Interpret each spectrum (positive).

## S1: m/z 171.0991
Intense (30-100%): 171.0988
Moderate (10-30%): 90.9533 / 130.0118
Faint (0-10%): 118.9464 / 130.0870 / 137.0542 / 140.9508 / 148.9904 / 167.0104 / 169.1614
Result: Best ion formula, uncertain: C7H16NaO3+. This scan alone may not settle the call. Observed at 111 s.

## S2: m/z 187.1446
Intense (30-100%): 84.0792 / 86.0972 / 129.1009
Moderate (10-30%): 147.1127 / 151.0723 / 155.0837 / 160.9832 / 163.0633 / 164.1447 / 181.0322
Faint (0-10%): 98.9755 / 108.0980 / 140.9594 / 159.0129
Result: Best ion formula, uncertain: C9H19N2O2+. This scan alone may not settle the call. Observed at 113 s.

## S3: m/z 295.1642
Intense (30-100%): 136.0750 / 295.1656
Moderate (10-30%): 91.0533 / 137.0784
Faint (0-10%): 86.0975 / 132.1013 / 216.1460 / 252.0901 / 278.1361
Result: Tentatively H-Tyr-Leu-OH, CC(C)CC(NC(=O)C(N)Cc1ccc(O)cc1)C(=O)O or a related isomer (C15H22N2O4, [M+H]+). Likely class: Carboxylic acids and derivatives. This scan alone may not settle the call. Confidence 0.69. Observed at 116 s.
Peak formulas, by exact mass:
- 91.0533 = C7H7+
- 132.1013 = C6H14NO2+ (C9H9NO2 lost)
- 136.0750 = C8H10NO+ (C7H13NO3 lost)
- 295.1656 = precursor

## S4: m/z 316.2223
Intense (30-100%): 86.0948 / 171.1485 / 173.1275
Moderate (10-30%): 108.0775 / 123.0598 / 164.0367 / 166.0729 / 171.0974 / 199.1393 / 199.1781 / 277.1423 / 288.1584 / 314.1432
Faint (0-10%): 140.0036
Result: Likely formula C15H29N3O4 ([M+H]+, ion C15H30N3O4+). Confidence 0.76. Observed at 118 s.
Peak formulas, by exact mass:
- 166.0729 = C8H10N2O2+•
- 171.1485 = C9H19N2O+ (C6H11NO3 lost)
- 173.1275 = C8H17N2O2+ (C7H13NO2 lost)
Candidates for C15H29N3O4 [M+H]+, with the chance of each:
- CC(C)C(N)C(=O)NC(C(=O)NC(C(=O)O)C(C)C)C(C)C, p=10%
- CCC(C)C(NC(=O)C(C)(C)N)C(=O)NC(C(=O)O)C(C)C (in silico), p=5%
- CCC(N)C(=O)NC(C(=O)NC(C(=O)O)C(C)C)C(C)CC (in silico), p=3%
- other, p=82%

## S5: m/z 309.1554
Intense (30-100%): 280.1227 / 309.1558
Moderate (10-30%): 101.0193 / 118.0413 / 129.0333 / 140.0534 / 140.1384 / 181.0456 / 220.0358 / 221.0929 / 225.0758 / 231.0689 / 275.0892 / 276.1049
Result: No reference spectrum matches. No formula scored well. Observed at 118 s.

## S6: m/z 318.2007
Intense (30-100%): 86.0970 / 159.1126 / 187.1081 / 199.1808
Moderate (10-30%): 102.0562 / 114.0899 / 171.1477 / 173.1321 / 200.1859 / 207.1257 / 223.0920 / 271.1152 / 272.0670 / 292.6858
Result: Best ion formula, uncertain: C14H28N3O5+. This scan alone may not settle the call. Confidence 0.85. Observed at 122 s.
Peak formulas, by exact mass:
- 86.0970 = C5H12N+
- 159.1126 = C7H15N2O2+ (C7H13NO3 lost)
- 171.1477 = C9H19N2O+ (C5H9NO4 lost)
- 173.1321 = C13H17+ (CH11N3O5 lost)
- 187.1081 = C8H15N2O3+ (C6H13NO2 lost)
- 199.1808 = C11H23N2O+ (C3H5NO4 lost)
- 207.1257 = C12H17NO2+•
Candidates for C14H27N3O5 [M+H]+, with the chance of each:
- Ser-Ile-Val, CCC(C)C(NC(=O)C(N)CO)C(=O)NC(C(=O)O)C(C)C, p=16%
- Ser-Leu-Val, CC(C)CC(NC(=O)C(N)CO)C(=O)NC(C(=O)O)C(C)C, p=7%
- Leu-Ser-Val, CC(C)CC(N)C(=O)NC(CO)C(=O)NC(C(=O)O)C(C)C, p=5%
- other, p=72%

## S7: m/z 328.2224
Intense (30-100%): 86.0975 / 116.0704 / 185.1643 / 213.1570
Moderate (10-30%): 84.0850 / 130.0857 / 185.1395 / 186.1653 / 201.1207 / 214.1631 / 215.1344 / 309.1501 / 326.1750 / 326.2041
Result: Likely formula C16H29N3O4 ([M+H]+, ion C16H30N3O4+). Observed at 123 s.

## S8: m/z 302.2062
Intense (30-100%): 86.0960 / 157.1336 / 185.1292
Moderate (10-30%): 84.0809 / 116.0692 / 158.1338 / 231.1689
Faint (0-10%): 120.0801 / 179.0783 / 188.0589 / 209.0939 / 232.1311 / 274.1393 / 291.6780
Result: Likely formula C14H27N3O4 ([M+H]+, ion C14H28N3O4+). This scan alone may not settle the call. Confidence 0.73. Observed at 124 s.
Peak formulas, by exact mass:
- 84.0809 = C5H10N+
- 86.0960 = C5H12N+
- 120.0801 = C8H10N+ (C6H18N2O4 lost)
- 157.1336 = C8H17N2O+ (C6H11NO3 lost)
- 231.1689 = C11H23N2O3+ (C3H5NO lost)
Candidates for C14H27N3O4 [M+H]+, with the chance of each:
- Ala-Ile-Val, CCC(C)C(NC(=O)C(C)N)C(=O)NC(C(=O)O)C(C)C, p=25%
- Ile-Ala-Val, CCC(C)C(N)C(=O)NC(C)C(=O)NC(C(=O)O)C(C)C, p=12%
- Leu-Ala-Val, CC(C)CC(N)C(=O)NC(C)C(=O)NC(C(=O)O)C(C)C, p=8%
- Ala-Leu-Val, CC(C)CC(NC(=O)C(C)N)C(=O)NC(C(=O)O)C(C)C, p=6%
- other, p=49%

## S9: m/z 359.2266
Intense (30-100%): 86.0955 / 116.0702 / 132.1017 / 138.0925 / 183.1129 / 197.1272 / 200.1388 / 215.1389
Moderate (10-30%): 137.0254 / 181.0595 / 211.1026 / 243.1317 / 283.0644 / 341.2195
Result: Likely formula C16H30N4O5 ([M+H]+, ion C16H31N4O5+). This scan alone may not settle the call. Confidence 0.85. Observed at 124 s.
Peak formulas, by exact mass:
- 86.0955 = C5H12N+
- 116.0702 = C5H10NO2+
- 132.1017 = C6H14NO2+
- 181.0595 = C8H9N2O3+ (C8H22N2O2 lost)
- 183.1129 = C9H15N2O2+ (C7H16N2O3 lost)
- 197.1272 = C10H17N2O2+ (C6H14N2O3 lost)
- 200.1388 = C9H18N3O2+ (C7H13NO3 lost)
- 211.1026 = C5H15N4O5+ (C11H16 lost)
- 215.1389 = C10H19N2O3+ (C6H12N2O2 lost)

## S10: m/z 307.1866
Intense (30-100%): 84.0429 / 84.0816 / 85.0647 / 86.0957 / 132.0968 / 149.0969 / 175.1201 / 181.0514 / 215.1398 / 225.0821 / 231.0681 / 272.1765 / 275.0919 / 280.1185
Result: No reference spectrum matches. No formula scored well. Small ions: 86.0957 C5H12N+, 85.0647 C5H9O+. Observed at 128 s.

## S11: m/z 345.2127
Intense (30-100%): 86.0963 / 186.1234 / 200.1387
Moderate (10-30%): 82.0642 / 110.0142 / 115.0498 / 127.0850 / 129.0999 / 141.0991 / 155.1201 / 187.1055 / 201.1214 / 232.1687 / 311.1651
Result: Best ion formula, uncertain: C15H29N4O5+. This scan alone may not settle the call. Confidence 0.75. Observed at 131 s.
Peak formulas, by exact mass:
- 82.0642 = C5H8N+
- 86.0963 = C5H12N+
- 115.0498 = C4H7N2O2+
- 186.1234 = C8H16N3O2+ (C7H13NO3 lost)
- 200.1387 = C9H18N3O2+ (C6H11NO3 lost)
- 232.1687 = C13H20N4+•
Candidates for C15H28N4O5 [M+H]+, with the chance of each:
- Asn-Ile-Val, CCC(C)C(NC(=O)C(N)CC(N)=O)C(=O)NC(C(=O)O)C(C)C, p=4%
- Val-Asn-Ile, CCC(C)C(NC(=O)C(CC(N)=O)NC(=O)C(N)C(C)C)C(=O)O, p=4%
- COC(=O)C(C)(C)NC(=O)C(CC(C)C)NC(=O)CNC(=O)CN, p=3%
- Asn-Val-Ile, CCC(C)C(NC(=O)C(NC(=O)C(N)CC(N)=O)C(C)C)C(=O)O, p=3%
- other, p=86%

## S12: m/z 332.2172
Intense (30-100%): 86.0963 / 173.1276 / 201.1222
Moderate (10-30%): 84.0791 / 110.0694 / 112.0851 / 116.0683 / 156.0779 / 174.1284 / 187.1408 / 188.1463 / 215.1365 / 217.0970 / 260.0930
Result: Best ion formula, uncertain: C15H30N3O5+. Confidence 0.77. Observed at 132 s.
Peak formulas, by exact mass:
- 86.0963 = C5H12N+
- 173.1276 = C8H17N2O2+ (C7H13NO3 lost)
- 201.1222 = C9H17N2O3+ (C6H13NO2 lost)
Candidates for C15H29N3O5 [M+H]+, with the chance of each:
- Ser-Leu-Leu, CC(C)CC(NC(=O)C(CC(C)C)NC(=O)C(N)CO)C(=O)O, p=23%
- Ser-Ile-Ile, CCC(C)C(NC(=O)C(NC(=O)C(N)CO)C(C)CC)C(=O)O, p=15%
- Ser-Ile-Leu, CCC(C)C(NC(=O)C(N)CO)C(=O)NC(CC(C)C)C(=O)O, p=10%
- Ser-Leu-Ile, CCC(C)C(NC(=O)C(CC(C)C)NC(=O)C(N)CO)C(=O)O, p=8%
- Thr-Val-Leu, CC(C)CC(NC(=O)C(NC(=O)C(N)C(C)O)C(C)C)C(=O)O, p=5%
- other, p=39%

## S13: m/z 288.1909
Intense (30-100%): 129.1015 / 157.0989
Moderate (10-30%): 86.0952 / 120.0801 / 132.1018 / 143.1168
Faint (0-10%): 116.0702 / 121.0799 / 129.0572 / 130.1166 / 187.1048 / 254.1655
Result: Likely formula C13H25N3O4 ([M+H]+, ion C13H26N3O4+). Likely class: Carboxylic acids and derivatives. Confidence 0.75. Observed at 133 s.
Peak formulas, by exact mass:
- 86.0952 = C5H12N+
- 116.0702 = C5H10NO2+ (C8H16N2O2 lost)
- 120.0801 = C8H10N+ (C5H16N2O4 lost)
- 129.1015 = C6H13N2O+ (C7H13NO3 lost)
- 132.1018 = C6H14NO2+ (C7H12N2O2 lost)
- 143.1168 = C7H15N2O+ (C6H11NO3 lost)
Candidates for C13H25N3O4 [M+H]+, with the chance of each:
- Gly-Val-Ile, CCC(C)C(NC(=O)C(NC(=O)CN)C(C)C)C(=O)O, p=10%
- Gly-Val-Leu, CC(C)CC(NC(=O)C(NC(=O)CN)C(C)C)C(=O)O, p=10%
- Gly-Ile-Val, CCC(C)C(NC(=O)CN)C(=O)NC(C(=O)O)C(C)C, p=4%
- other, p=76%

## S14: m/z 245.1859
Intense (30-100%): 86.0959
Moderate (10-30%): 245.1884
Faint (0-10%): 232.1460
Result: Likely formula C12H24N2O3 ([M+H]+, ion C12H25N2O3+). Likely class: Carboxylic acids and derivatives. This scan alone may not settle the call. Confidence 0.84. Observed at 133 s.
Peak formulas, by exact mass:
- 86.0959 = C5H12N+ (C7H13NO3 lost)
Candidates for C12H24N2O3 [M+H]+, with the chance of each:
- Leucylleucine, CC(C)CC(N)C(=O)NC(CC(C)C)C(=O)O, p=20%
- H-Leu-Ile-OH, CCC(C)C(NC(=O)C(N)CC(C)C)C(=O)O, p=13%
- H-Ile-Leu-OH, CCC(C)C(N)C(=O)NC(CC(C)C)C(=O)O, p=4%
- other, p=63%

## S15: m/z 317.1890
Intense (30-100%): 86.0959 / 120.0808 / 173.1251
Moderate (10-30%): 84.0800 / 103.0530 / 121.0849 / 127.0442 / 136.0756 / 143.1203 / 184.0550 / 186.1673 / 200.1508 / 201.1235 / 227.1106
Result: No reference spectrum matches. No formula scored well. Small ions: 86.0959 C5H12N+, 84.0800 C5H10N+. Observed at 134 s.

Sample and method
Source: Homo sapiens
Mass spectrometer: maXis
Material: feces
Extract: methanol-water (1:1)
Method: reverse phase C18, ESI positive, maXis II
Clinical group: liver cirrhosis
Study: twin study
